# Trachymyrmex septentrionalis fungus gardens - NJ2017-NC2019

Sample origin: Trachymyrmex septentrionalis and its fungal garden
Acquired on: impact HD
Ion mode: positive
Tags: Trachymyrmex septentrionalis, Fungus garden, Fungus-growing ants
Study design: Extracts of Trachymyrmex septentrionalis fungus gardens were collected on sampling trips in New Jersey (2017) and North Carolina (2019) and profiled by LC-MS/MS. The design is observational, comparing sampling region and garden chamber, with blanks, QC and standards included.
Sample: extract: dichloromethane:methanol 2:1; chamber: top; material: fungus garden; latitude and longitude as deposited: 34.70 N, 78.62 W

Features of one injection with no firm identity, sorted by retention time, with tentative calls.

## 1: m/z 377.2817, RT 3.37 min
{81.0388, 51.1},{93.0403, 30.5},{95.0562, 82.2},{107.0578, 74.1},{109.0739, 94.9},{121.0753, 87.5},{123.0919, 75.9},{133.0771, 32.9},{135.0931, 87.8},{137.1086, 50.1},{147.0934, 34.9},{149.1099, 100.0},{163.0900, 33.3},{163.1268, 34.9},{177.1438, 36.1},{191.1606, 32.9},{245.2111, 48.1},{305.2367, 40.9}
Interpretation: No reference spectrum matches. No formula scored well. Low-mass fragments fit 123.0919 C7H11N2+.

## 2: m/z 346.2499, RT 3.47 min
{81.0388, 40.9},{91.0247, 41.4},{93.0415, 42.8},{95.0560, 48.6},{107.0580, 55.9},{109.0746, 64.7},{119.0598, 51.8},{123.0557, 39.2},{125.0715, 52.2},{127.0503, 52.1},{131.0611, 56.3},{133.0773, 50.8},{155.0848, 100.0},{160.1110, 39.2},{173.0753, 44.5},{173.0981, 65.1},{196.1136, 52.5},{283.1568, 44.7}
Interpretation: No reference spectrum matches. No formula scored well. Low-mass fragments fit 127.0503 C5H7N2O2+, 123.0557 C6H7N2O+.

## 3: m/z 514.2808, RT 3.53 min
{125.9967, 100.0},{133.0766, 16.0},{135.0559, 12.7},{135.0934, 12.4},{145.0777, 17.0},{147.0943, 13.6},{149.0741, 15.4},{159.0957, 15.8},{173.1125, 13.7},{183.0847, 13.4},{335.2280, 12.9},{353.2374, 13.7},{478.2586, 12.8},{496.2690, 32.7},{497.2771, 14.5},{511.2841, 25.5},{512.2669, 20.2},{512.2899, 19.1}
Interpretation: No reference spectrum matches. No formula scored well. Neutral losses: H2O to 496.2690, 2 H2O to 478.2586.

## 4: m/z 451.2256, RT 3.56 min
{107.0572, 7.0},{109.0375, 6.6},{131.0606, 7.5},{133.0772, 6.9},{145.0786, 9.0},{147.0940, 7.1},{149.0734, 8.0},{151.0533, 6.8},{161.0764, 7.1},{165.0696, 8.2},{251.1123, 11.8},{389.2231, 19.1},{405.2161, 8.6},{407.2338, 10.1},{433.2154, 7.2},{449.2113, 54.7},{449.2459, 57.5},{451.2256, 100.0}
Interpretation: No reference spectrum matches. No formula scored well. Neutral losses: CO2 to 407.2338.

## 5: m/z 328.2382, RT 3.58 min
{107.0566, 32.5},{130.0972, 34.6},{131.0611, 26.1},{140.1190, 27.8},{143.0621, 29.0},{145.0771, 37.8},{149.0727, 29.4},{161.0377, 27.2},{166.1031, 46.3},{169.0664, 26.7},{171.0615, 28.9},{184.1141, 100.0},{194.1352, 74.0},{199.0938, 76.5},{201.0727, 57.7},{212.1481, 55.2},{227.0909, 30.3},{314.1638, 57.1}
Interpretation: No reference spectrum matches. No formula scored well. Low-mass fragments fit 130.0972 C5H12N3O+.

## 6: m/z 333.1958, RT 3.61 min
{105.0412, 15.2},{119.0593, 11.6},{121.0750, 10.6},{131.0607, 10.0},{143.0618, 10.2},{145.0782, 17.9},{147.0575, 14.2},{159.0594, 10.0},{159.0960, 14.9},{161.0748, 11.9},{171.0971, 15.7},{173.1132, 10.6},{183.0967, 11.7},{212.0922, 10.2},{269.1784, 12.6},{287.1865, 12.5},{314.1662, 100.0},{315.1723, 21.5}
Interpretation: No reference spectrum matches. No formula scored well. Neutral losses: CH2O2 + H2O to 269.1784.

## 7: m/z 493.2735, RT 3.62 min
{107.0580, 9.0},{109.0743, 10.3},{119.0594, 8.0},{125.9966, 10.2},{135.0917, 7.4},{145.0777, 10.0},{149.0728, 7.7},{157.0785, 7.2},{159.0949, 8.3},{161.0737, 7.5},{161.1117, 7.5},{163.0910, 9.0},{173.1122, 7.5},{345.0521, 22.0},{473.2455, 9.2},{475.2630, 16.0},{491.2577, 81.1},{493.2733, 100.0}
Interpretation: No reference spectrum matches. No formula scored well. Neutral losses: H2O to 475.2630. Low-mass fragments fit 135.0917 C8H11N2+.

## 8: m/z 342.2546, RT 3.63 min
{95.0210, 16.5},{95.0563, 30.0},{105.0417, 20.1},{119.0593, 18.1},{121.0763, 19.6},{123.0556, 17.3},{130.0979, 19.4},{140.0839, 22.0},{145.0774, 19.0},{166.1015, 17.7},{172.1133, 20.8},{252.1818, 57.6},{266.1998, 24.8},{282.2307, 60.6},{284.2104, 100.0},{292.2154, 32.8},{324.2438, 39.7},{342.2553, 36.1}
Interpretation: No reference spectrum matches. No formula scored well. Neutral losses: H2O to 324.2438. Low-mass fragments fit 130.0979 C5H12N3O+, 123.0556 C6H7N2O+, 121.0763 C7H9N2+.
